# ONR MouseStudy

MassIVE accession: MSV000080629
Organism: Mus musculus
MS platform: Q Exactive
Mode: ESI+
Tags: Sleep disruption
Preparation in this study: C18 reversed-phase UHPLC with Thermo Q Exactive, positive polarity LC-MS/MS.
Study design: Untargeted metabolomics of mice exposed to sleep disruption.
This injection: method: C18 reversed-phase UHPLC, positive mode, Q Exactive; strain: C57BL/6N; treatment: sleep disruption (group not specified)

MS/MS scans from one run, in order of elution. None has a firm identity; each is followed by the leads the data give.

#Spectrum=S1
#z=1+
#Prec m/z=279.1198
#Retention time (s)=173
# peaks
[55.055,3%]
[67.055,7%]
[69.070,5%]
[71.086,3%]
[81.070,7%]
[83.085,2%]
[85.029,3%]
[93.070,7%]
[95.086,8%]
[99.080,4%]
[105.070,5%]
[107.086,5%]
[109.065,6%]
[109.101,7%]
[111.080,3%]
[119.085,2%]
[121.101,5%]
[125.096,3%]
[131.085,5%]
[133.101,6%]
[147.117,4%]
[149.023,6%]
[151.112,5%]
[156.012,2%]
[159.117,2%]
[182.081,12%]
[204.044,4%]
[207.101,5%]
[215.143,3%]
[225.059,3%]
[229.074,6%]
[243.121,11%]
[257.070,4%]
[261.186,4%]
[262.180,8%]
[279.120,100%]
Likely formula C13H20O5 ([M+Na]+, ion C13H20NaO5+). This ion alone may not settle the call. Estimated probability 0.71.
Peak formulas, by exact mass: 55.055 = C4H7+; 67.055 = C5H7+; 69.070 = C5H9+; 71.086 = C5H11+; 81.070 = C6H9+; 83.085 = C6H11+; 85.029 = C4H5O2+; 93.070 = C7H9+; 95.086 = C7H11+; 99.080 = C6H11O+; 105.070 = C8H9+; 107.086 = C8H11+; 109.065 = C7H9O+; 109.101 = C8H13+; 111.080 = C7H11O+; 119.085 = C9H11+; 121.101 = C9H13+; 125.096 = C8H13O+; 131.085 = C10H11+; 133.101 = C10H13+; 147.117 = C11H15+; 149.023 = C8H5O3+; 151.112 = C10H15O+; 159.117 = C12H15+; 207.101 = C12H15O3+ (loss of CH5NaO2); 279.120 = precursor

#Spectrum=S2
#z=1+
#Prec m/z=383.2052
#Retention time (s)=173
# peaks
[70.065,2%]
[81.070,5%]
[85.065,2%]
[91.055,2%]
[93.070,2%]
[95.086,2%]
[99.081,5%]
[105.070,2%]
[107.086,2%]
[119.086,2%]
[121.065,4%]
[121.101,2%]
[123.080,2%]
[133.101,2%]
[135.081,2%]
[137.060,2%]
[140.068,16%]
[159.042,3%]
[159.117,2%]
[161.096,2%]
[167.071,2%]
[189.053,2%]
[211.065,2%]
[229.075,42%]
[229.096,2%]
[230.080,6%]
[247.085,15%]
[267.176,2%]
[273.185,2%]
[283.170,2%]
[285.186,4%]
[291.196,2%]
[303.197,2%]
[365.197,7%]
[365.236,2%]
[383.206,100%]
Tentative composition C18H32NaO7+. This spectrum alone may not be enough to confirm it.

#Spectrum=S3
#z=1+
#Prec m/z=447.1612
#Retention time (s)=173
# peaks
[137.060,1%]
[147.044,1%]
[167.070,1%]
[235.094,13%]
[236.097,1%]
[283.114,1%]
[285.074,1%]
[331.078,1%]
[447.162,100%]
No formula scored well. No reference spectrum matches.

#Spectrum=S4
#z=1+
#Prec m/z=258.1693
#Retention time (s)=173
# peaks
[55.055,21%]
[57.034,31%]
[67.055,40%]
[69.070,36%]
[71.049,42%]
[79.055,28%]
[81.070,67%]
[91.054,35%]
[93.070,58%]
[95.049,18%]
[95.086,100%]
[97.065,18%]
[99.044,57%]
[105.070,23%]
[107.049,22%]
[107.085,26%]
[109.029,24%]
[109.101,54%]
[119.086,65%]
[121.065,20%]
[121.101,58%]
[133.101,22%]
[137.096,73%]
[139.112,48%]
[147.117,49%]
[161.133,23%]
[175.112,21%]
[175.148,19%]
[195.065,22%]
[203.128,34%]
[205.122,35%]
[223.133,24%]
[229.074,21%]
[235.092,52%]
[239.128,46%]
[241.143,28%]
Likely formula C13H20O4 ([M+NH4]+, ion C13H24NO4+). Estimated probability 0.76.
Peak formulas, by exact mass: 55.055 = C4H7+; 57.034 = C3H5O+; 67.055 = C5H7+; 69.070 = C5H9+; 71.049 = C4H7O+; 79.055 = C6H7+; 81.070 = C6H9+; 91.054 = C7H7+; 93.070 = C7H9+; 95.049 = C6H7O+; 95.086 = C7H11+; 97.065 = C6H9O+; 99.044 = C5H7O2+; 105.070 = C8H9+; 107.049 = C7H7O+; 107.085 = C8H11+; 109.029 = C6H5O2+; 109.101 = C8H13+; 119.086 = C9H11+; 121.065 = C8H9O+; 121.101 = C9H13+; 133.101 = C10H13+; 137.096 = C9H13O+; 139.112 = C9H15O+; 147.117 = C11H15+; 161.133 = C12H17+ (loss of CH7NO4); 175.112 = C12H15O+ (loss of CH9NO3); 203.128 = C10H19O4+ (loss of C3H5N); 205.122 = C13H17O2+ (loss of 2 H2O + NH3); 223.133 = C13H19O3+ (loss of H2O + NH3); 241.143 = C13H21O4+ (loss of NH3)

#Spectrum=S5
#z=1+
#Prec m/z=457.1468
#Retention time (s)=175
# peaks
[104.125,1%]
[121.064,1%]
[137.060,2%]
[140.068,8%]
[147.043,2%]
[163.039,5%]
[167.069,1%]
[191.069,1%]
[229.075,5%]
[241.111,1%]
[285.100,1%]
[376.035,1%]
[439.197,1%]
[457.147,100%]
Tentative composition C24H25O9+. This scan alone may not settle the call.

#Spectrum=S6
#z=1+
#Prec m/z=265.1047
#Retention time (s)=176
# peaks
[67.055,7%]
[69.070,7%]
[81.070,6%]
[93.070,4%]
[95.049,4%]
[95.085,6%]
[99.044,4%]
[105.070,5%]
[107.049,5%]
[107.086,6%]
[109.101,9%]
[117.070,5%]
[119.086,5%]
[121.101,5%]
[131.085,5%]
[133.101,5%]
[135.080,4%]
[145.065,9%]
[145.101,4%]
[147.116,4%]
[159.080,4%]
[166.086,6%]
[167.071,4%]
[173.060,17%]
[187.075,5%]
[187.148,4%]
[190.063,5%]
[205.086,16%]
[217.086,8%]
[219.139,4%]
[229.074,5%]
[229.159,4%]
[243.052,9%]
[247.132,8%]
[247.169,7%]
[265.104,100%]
Tentative composition C12H18NaO5+. Estimated probability 0.57.
Peak formulas, by exact mass: 67.055 = C5H7+; 69.070 = C5H9+; 81.070 = C6H9+; 93.070 = C7H9+; 95.049 = C6H7O+; 95.085 = C7H11+; 99.044 = C5H7O2+; 105.070 = C8H9+; 107.049 = C7H7O+; 107.086 = C8H11+; 109.101 = C8H13+; 117.070 = C9H9+; 119.086 = C9H11+; 121.101 = C9H13+; 131.085 = C10H11+; 133.101 = C10H13+; 135.080 = C9H11O+; 145.065 = C10H9O+; 145.101 = C11H13+; 147.116 = C11H15+; 159.080 = C11H11O+; 167.071 = C9H11O3+ (loss of C3H7NaO2); 173.060 = C11H9O2+ (loss of CH9NaO3); 187.075 = C12H11O2+ (loss of H7NaO3); 205.086 = C12H13O3+ (loss of H5NaO2); 265.104 = precursor

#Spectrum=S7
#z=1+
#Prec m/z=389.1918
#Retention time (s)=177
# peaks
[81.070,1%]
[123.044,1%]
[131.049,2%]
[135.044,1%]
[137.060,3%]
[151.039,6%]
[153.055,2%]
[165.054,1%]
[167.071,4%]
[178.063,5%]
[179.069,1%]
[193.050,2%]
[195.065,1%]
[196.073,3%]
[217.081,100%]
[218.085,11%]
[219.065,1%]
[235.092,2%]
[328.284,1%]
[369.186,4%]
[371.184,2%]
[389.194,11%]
Tentative composition C20H30NaO6+.

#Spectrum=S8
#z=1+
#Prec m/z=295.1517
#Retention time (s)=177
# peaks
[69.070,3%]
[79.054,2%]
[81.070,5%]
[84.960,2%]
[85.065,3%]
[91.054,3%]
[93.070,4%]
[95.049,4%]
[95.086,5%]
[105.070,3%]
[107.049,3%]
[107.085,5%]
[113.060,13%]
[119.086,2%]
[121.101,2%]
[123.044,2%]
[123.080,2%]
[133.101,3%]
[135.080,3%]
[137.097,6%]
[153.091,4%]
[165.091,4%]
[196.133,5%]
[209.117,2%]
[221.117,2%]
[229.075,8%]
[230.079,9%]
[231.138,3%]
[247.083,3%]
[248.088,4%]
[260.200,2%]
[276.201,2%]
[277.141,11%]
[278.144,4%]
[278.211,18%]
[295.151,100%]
Precursor loses H2O to 277.141. Low-mass fragments fit 137.097 C9H13O+, 133.101 C10H13+, 121.101 C9H13+, 119.086 C9H11+, 107.085 C8H11+, 105.070 C8H9+, 95.086 C7H11+, 93.070 C7H9+, 91.054 C7H7+, 81.070 C6H9+, 79.054 C6H7+, 69.070 C5H9+. Commonly read as 91.054 (benzyl or tropylium), though other structures fit. No formula scored well. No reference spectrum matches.

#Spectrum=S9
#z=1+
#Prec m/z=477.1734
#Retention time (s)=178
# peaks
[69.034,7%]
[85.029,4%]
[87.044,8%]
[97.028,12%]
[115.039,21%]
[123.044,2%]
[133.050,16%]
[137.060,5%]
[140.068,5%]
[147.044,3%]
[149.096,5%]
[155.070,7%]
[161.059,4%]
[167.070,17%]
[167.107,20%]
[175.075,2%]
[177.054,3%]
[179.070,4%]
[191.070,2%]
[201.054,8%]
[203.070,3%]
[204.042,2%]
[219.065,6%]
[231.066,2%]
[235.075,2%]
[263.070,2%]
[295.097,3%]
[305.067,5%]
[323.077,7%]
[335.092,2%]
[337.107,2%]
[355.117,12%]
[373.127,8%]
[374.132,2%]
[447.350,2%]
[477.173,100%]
Tentative composition C22H30NaO10+. This spectrum alone may not be enough to confirm it. Estimated probability 0.64.
Peak formulas, by exact mass: 69.034 = C4H5O+; 85.029 = C4H5O2+; 87.044 = C4H7O2+; 97.028 = C5H5O2+; 115.039 = C5H7O3+; 123.044 = C7H7O2+; 133.050 = C5H9O4+; 137.060 = C8H9O2+; 147.044 = C9H7O2+; 149.096 = C10H13O+; 155.070 = C8H11O3+; 161.059 = C10H9O2+; 167.070 = C9H11O3+; 167.107 = C10H15O2+; 175.075 = C11H11O2+; 177.054 = C10H9O3+; 179.070 = C10H11O3+; 191.070 = C11H11O3+; 201.054 = C12H9O3+; 203.070 = C12H11O3+; 219.065 = C12H11O4+; 231.066 = C13H11O4+; 235.075 = C16H11O2+; 305.067 = C15H13O7+; 323.077 = C15H15O8+; 335.092 = C20H15O5+; 337.107 = C20H17O5+; 477.173 = precursor

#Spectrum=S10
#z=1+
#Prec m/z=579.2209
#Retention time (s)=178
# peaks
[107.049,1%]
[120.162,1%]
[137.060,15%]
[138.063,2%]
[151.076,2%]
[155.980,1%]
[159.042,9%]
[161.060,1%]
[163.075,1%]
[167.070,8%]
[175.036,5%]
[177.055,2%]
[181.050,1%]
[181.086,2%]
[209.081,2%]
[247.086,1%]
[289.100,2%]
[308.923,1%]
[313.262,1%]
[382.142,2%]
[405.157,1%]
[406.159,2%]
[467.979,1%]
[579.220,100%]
Tentative composition C30H36NaO10+. This scan alone may not settle the call. Estimated probability 0.71.
Peak formulas, by exact mass: 107.049 = C7H7O+; 137.060 = C8H9O2+; 151.076 = C9H11O2+; 159.042 = C8H8NaO2+; 161.060 = C10H9O2+; 163.075 = C10H11O2+; 167.070 = C9H11O3+; 175.036 = C8H8NaO3+; 177.055 = C10H9O3+; 181.050 = C9H9O4+; 181.086 = C10H13O3+; 209.081 = C11H13O4+; 382.142 = C22H22O6+•; 405.157 = C21H25O8+; 579.220 = precursor

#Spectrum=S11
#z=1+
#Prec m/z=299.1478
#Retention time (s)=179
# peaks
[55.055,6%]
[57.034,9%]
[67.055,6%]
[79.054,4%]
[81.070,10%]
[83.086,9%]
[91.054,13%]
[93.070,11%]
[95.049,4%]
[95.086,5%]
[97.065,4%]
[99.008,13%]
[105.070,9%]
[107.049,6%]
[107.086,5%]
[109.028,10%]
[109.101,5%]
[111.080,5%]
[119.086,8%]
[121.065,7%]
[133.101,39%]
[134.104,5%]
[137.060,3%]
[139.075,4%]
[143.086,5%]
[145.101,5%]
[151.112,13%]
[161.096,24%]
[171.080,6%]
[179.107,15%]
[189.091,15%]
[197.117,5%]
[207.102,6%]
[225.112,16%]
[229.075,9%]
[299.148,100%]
Likely formula C15H22O6 ([M+H]+, ion C15H23O6+). Estimated probability 0.79.
Peak formulas, by exact mass: 55.055 = C4H7+; 57.034 = C3H5O+; 67.055 = C5H7+; 79.054 = C6H7+; 81.070 = C6H9+; 83.086 = C6H11+; 91.054 = C7H7+; 93.070 = C7H9+; 95.049 = C6H7O+; 95.086 = C7H11+; 97.065 = C6H9O+; 99.008 = C4H3O3+; 105.070 = C8H9+; 107.049 = C7H7O+; 107.086 = C8H11+; 109.028 = C6H5O2+; 109.101 = C8H13+; 111.080 = C7H11O+; 119.086 = C9H11+; 121.065 = C8H9O+; 133.101 = C10H13+; 137.060 = C8H9O2+; 139.075 = C8H11O2+; 143.086 = C11H11+; 145.101 = C11H13+; 151.112 = C10H15O+; 161.096 = C11H13O+; 171.080 = C12H11O+; 179.107 = C11H15O2+; 189.091 = C12H13O2+; 197.117 = C11H17O3+; 207.102 = C12H15O3+ (loss of C3H8O3); 225.112 = C12H17O4+ (loss of C3H6O2); 299.148 = precursor

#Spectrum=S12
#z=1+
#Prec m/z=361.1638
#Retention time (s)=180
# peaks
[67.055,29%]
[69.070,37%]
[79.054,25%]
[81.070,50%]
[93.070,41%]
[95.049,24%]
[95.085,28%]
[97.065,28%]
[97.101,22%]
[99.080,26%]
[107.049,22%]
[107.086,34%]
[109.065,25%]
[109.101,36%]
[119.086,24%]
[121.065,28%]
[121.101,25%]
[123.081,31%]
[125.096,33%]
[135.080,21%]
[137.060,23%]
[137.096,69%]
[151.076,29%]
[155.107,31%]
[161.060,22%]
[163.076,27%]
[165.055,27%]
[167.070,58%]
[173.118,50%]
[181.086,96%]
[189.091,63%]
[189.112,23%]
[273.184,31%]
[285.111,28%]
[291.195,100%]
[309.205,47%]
Tentative composition C20H25O6+. This scan alone may not settle the call. Estimated probability 0.83.
Peak formulas, by exact mass: 67.055 = C5H7+; 69.070 = C5H9+; 79.054 = C6H7+; 81.070 = C6H9+; 93.070 = C7H9+; 95.049 = C6H7O+; 95.085 = C7H11+; 97.065 = C6H9O+; 97.101 = C7H13+; 99.080 = C6H11O+; 107.049 = C7H7O+; 107.086 = C8H11+; 109.065 = C7H9O+; 109.101 = C8H13+; 119.086 = C9H11+; 121.065 = C8H9O+; 121.101 = C9H13+; 123.081 = C8H11O+; 125.096 = C8H13O+; 135.080 = C9H11O+; 137.060 = C8H9O2+; 137.096 = C9H13O+; 151.076 = C9H11O2+; 155.107 = C9H15O2+; 161.060 = C10H9O2+; 163.076 = C10H11O2+; 165.055 = C9H9O3+; 167.070 = C9H11O3+; 173.118 = C9H17O3+; 181.086 = C10H13O3+; 189.091 = C12H13O2+; 189.112 = C9H17O4+; 273.184 = C18H25O2+ (loss of C2O4); 285.111 = C17H17O4+ (loss of C3H8O2)

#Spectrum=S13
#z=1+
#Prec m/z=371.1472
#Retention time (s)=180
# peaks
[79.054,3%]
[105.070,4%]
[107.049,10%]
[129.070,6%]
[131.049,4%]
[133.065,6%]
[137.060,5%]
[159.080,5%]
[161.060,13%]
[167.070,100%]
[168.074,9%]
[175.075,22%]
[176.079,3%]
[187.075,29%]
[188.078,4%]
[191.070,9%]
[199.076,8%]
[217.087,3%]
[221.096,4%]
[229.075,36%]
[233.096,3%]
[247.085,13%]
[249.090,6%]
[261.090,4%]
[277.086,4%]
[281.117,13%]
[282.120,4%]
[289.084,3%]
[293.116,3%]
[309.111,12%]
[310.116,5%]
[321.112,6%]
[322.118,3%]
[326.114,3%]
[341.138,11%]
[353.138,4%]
Tentative composition C21H23O6+. Estimated probability 0.88.
Ranked candidates for C21H24O7 [M+H-H2O]+: 0.20 Simulanol, COc1cc(C2Oc3c(OC)cc(C=CCO)cc3C2CO)cc(OC)c1O; 0.80 other
Peak formulas, by exact mass: 105.070 = C8H9+; 107.049 = C7H7O+; 129.070 = C10H9+; 131.049 = C9H7O+; 133.065 = C9H9O+; 137.060 = C8H9O2+; 159.080 = C11H11O+; 161.060 = C10H9O2+; 167.070 = C9H11O3+; 175.075 = C11H11O2+; 187.075 = C12H11O2+; 191.070 = C11H11O3+; 199.076 = C13H11O2+; 249.090 = C17H13O2+; 261.090 = C18H13O2+; 277.086 = C18H13O3+ (loss of C3H10O3); 281.117 = C18H17O3+ (loss of C3H6O3); 309.111 = C19H17O4+ (loss of C2H6O2); 321.112 = C20H17O4+ (loss of CH6O2); 341.138 = C20H21O5+ (loss of CH2O); 353.138 = C21H21O5+ (loss of H2O)

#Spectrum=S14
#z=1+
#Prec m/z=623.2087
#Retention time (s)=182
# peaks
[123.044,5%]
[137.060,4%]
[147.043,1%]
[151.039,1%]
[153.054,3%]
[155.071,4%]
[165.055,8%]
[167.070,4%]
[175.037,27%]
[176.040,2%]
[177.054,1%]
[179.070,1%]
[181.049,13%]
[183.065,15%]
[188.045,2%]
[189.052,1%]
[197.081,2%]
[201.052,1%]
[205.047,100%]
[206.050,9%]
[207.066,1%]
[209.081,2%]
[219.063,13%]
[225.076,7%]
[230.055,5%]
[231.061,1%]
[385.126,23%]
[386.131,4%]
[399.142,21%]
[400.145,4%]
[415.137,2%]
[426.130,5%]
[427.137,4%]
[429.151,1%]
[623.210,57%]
Tentative composition C31H36NaO12+. Estimated probability 0.51.
Peak formulas, by exact mass: 123.044 = C7H7O2+; 155.071 = C8H11O3+; 165.055 = C9H9O3+; 167.070 = C9H11O3+; 175.037 = C8H8NaO3+; 181.049 = C9H9O4+; 183.065 = C9H11O4+; 205.047 = C9H10NaO4+; 219.063 = C10H12NaO4+; 225.076 = C11H13O5+; 623.210 = precursor

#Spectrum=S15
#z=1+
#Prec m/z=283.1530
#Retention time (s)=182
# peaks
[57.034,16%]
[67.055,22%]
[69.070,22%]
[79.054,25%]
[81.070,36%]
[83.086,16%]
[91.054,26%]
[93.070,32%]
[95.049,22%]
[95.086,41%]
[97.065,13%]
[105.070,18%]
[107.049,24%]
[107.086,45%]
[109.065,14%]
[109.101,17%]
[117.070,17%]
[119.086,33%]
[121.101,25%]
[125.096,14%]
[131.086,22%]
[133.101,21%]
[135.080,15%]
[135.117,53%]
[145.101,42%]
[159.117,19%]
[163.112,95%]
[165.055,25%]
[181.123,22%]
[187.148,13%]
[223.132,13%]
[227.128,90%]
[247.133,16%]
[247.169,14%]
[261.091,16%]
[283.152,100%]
Precursor loses 2 H2O to 247.133, C2H4O2 to 223.132, C6H10O5 to 121.101. Candidate ion formulas, none certain: C15H23O5+ 0.70. Under C15H23O5+: fragments: 247.133 C15H19O3+, 227.128 C12H19O4+, 223.132 C13H19O3+, 187.148 C14H19+, 181.123 C11H17O2+, 165.055 C9H9O3+, 163.112 C11H15O+, 159.117 C12H15+, 145.101 C11H13+, 135.117 C10H15+, 135.080 C9H11O+, 133.101 C10H13+, 131.086 C10H11+, 125.096 C8H13O+, 121.101 C9H13+, 119.086 C9H11+, 117.070 C9H9+, 109.101 C8H13+, 109.065 C7H9O+, 107.086 C8H11+, 107.049 C7H7O+, 105.070 C8H9+, 97.065 C6H9O+, 95.086 C7H11+, 95.049 C6H7O+, 93.070 C7H9+, 91.054 C7H7+, 83.086 C6H11+, 81.070 C6H9+, 79.054 C6H7+, 69.070 C5H9+, 67.055 C5H7+, 57.034 C3H5O+. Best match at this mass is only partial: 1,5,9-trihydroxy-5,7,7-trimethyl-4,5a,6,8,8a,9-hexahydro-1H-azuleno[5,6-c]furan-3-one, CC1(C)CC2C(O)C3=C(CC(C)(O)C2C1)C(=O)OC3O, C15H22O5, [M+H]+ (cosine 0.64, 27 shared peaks). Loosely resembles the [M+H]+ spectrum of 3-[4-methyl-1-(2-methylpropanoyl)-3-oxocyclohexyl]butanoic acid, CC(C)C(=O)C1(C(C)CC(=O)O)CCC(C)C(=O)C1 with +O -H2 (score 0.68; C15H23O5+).

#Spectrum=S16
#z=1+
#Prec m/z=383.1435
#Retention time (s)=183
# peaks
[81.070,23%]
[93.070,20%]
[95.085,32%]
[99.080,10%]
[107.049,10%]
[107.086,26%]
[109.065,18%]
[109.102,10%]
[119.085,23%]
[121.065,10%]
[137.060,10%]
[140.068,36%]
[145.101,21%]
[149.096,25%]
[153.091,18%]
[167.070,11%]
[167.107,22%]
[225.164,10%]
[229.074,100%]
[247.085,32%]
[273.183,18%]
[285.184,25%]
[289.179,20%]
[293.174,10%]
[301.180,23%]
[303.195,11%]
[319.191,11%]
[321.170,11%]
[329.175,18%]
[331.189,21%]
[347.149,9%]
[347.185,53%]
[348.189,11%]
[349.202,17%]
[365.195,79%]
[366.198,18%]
Tentative composition C20H24NaO6+. This scan alone may not settle the call.
